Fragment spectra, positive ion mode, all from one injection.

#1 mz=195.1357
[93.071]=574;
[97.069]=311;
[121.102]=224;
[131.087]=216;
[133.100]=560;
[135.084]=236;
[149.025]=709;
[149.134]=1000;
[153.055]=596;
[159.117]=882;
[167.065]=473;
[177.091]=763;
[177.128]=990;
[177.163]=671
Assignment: Ion formula C12H19O2+; adduct and structure open. Elutes at 19.3 min.

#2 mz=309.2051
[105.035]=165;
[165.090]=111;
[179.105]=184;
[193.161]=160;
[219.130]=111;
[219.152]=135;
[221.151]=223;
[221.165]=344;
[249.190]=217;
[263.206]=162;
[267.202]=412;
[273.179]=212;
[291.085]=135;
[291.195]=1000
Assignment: Best ion formula, uncertain: C18H29O4+. Elutes at 19.4 min.

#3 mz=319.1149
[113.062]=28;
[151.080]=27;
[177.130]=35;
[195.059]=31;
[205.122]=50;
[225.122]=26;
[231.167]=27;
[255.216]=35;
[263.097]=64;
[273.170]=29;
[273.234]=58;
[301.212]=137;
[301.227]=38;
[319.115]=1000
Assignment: Best ion formula, uncertain: C15H20NaO6+. Another ion of the same compound would help confirm this. Elutes at 19.4 min.

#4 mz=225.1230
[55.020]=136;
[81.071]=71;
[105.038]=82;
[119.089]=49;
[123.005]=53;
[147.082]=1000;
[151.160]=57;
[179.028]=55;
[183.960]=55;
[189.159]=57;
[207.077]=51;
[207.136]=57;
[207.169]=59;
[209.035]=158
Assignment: Small ions: 81.071 C6H9+, 55.020 C3H3O+. Formula candidates: C11H17N2O3+, score 0.15. Elutes at 19.4 min.

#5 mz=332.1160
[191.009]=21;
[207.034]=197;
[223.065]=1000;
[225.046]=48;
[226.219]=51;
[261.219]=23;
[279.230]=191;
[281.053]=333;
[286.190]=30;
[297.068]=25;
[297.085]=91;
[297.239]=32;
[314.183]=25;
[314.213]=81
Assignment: Reads as siloxane background ion. Confidence 0.95. Elutes at 19.5 min.

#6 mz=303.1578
[105.035]=272 [C7H5O+];
[143.108]=150 [C8H15O2+];
[149.060]=1000 [C9H9O2+];
[155.109]=261;
[161.060]=267 [C10H9O2+];
[187.076]=226 [C12H11O2+];
[205.084]=139;
[207.140]=137 [C13H19O2+];
[215.118]=127;
[229.150]=107;
[257.203]=123;
[257.240]=199;
[285.172]=169;
[285.231]=196
Assignment: Best ion formula, uncertain: C18H23O4+. Confidence 0.84. Elutes at 19.6 min.

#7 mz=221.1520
[111.079]=73;
[133.103]=107 [C10H13+];
[153.092]=109 [C9H13O2+];
[161.096]=48 [C11H13O+];
[163.115]=101;
[165.088]=231;
[175.147]=79 [C13H19+];
[179.104]=54;
[193.161]=392 [C13H21O+];
[203.091]=56;
[203.176]=58;
[206.165]=52;
[219.147]=83;
[221.153]=1000 [C14H21O2+ (precursor)]
Assignment: Likely formula C14H20O2 ([M+H]+, ion C14H21O2+). A better scan would help confirm this. Confidence 0.90. Elutes at 19.6 min.
Ranked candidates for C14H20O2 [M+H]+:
2,6-Di-tert-butyl-1,4-benzoquinone, CC(C)(C)C1=CC(=O)C=C(C(C)(C)C)C1=O: 0.05
CC1(C)CCCC2(C)C(=O)C(C=O)=CCC12: 0.05
3,5-Di-tert-butyl-o-benzoquinone, CC(C)(C)C1=CC(=O)C(=O)C(C(C)(C)C)=C1: 0.03
something else: 0.87

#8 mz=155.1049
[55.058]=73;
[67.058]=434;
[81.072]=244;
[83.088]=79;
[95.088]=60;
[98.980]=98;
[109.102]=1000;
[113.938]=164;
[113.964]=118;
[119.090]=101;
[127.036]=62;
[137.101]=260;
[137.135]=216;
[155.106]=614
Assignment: Best ion formula, uncertain: C9H15O2+. May be an in-source fragment. Elutes at 19.6 min.

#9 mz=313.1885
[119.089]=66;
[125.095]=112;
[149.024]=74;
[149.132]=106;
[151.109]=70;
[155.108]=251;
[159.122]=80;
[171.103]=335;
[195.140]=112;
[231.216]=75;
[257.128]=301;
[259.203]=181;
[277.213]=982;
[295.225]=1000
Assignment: Mass differences fit HCl to 277.213, C4H8 to 257.128. Elutes at 19.7 min.

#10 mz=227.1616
[95.097]=89;
[121.099]=64;
[133.099]=115;
[135.117]=365 [C10H15+];
[139.073]=117;
[149.131]=494;
[151.112]=214 [C10H15O+];
[153.127]=490 [C10H17O+];
[159.119]=68 [C12H15+];
[165.165]=75 [C12H21+];
[167.149]=64;
[177.128]=346 [C12H17O+];
[195.144]=70;
[209.155]=1000 [C13H21O2+]
Assignment: [M+H]+ of C13H22O3; best candidate, uncertain: Methyl dihydrojasmonate, CCCCCC1C(=O)CCC1CC(=O)OC. Confidence 0.66. Elutes at 19.7 min.
Ranked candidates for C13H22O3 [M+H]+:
Methyl dihydrojasmonate, CCCCCC1C(=O)CCC1CC(=O)OC: 0.66
CCCCC1OC2CC(CC(=O)OC)C1C2: 0.05
something else: 0.29

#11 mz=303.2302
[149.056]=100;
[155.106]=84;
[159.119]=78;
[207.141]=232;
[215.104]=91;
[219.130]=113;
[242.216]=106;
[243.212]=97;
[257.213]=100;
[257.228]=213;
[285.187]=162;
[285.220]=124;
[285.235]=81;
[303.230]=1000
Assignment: Ion formula C20H31O2+; adduct and structure open. Elutes at 19.7 min.

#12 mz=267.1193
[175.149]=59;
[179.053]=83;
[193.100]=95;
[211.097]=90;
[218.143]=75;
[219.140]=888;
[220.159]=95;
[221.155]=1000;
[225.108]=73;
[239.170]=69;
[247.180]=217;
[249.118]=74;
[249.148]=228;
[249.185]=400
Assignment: Best ion formula, uncertain: C14H19O5+. The call may need more than this one scan. Elutes at 19.7 min.

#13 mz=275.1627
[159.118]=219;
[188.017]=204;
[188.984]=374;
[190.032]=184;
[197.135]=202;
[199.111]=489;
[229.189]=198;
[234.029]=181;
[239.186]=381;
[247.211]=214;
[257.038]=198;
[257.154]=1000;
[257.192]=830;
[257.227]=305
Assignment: Ion formula C17H23O3+; adduct and structure open. Elutes at 19.7 min.

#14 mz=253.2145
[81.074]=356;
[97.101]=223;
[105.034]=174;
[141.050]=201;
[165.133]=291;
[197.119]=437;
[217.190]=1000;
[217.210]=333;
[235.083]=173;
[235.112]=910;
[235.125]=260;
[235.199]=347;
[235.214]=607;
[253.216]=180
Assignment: Best ion formula, uncertain: C16H29O2+. A better scan would help confirm this. Elutes at 19.8 min.

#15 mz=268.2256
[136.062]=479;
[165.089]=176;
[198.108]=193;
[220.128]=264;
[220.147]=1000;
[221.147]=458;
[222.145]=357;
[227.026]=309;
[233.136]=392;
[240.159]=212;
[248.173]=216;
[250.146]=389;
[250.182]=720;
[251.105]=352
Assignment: Best ion formula, uncertain: C16H30NO2+. Another ion of the same compound would help confirm this. Elutes at 19.8 min.

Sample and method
MS platform: TripleTOF 5600
Sample metadata: treatment: 1 M NaCl (optimal); material: culture medium; run type: medium control; method: TripleTOF 5600+ positive, Phenyl-Hexyl nanoLC
Dataset: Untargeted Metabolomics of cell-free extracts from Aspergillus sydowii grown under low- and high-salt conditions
